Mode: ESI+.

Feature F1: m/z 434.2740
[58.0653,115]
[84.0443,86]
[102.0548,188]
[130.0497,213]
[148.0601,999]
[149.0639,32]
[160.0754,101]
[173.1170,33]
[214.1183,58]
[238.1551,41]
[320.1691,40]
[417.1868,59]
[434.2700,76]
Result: Ion formula probably C21H40NO8+. Another ion of the same compound would help confirm this. Confidence 0.57. Retention 247 s.

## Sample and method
Source: Alternaria
Instrument: Q Exactive
Study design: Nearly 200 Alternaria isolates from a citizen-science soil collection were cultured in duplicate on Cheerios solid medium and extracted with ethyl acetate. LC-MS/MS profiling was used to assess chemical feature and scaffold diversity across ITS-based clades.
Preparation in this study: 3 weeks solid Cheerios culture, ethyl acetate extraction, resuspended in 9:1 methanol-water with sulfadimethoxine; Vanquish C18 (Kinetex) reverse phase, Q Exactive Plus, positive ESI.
Material: fungal culture extract
Extract: ethyl acetate
Time: 3 weeks
Method: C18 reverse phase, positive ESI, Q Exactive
Dataset: Chemical and Genetic Fungal Diversity
Keywords: LCMS, ALTERNARIA
